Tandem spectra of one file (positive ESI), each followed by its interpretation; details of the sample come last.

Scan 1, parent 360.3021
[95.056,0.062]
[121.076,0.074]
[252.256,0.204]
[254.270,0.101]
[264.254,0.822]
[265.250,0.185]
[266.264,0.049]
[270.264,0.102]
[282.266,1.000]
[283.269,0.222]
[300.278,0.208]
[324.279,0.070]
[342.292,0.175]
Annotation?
Tentative formulas, best first: C22H38N3O+ 0.68. The first would be C22H37N3O as [M+H]+. Under C22H38N3O+: fragment formulas: 342.292 C22H36N3+, 265.250 C18H33O+, 121.076 C7H9N2+. Mass differences fit H2O to 342.292. Retention 317 s.

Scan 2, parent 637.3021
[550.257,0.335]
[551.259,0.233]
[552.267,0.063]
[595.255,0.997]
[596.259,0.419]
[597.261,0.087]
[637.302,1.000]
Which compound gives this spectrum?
Tentative formulas, best first: C29H50O13P+ 0.20. Mass differences fit C3H6 to 595.255. Retention 440 s.

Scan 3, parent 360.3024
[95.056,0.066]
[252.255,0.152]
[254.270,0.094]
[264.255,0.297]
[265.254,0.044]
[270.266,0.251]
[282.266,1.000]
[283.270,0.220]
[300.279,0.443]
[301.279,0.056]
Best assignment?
Tentative formulas, best first: C22H38N3O+ 0.82. The first would be C22H37N3O as [M+H]+. Retention 294 s.

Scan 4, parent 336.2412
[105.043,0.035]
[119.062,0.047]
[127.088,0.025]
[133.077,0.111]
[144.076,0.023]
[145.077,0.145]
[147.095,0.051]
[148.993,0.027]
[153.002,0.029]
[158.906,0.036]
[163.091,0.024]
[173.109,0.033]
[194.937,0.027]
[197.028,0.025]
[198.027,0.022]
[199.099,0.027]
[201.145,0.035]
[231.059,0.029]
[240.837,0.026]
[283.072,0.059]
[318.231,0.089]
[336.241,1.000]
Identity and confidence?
Mass differences fit H2O to 318.231. Retention 296 s.

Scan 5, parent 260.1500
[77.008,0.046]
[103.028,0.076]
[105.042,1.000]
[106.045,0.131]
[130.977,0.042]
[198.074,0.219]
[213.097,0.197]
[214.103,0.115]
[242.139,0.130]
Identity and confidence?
Tentative formulas, best first: C12H22NO5+ 0.81. The first would be C12H21NO5 as [M+H]+. Under C12H22NO5+: fragment formulas: 242.139 C12H20NO4+, 198.074 C9H12NO4+. Mass differences fit H2O to 242.139. Retention 168 s.

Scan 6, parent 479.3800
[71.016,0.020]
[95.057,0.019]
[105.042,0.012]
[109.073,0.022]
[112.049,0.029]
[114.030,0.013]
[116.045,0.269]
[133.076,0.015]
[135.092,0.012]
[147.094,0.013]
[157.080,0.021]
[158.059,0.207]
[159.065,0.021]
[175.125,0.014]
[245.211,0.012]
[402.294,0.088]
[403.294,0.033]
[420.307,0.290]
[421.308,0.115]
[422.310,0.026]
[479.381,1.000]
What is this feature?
Mass differences fit C3H9N to 420.307. Low-mass fragments fit 112.049 C4H6N3O+. Retention 270 s.

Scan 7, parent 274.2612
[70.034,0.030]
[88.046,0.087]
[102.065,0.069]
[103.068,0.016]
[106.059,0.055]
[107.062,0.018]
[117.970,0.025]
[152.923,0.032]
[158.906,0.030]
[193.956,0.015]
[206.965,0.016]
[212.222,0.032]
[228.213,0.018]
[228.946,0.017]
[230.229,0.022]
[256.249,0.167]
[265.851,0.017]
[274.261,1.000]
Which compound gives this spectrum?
Mass differences fit H2O to 256.249. Low-mass fragments fit 102.065 C3H8N3O+. Retention 214 s.

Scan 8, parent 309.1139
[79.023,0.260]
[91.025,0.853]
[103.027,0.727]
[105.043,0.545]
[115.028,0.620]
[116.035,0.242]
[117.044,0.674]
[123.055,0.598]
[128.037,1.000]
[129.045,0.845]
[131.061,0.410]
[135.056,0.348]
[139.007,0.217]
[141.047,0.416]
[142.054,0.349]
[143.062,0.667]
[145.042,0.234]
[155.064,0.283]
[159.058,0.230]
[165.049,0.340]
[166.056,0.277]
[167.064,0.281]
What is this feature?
Unassigned. Retention 300 s.

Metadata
Organism: Cyanobacteria
MS platform: maXis
Method: C18 reversed phase, ESI, maXis Q-TOF
Title: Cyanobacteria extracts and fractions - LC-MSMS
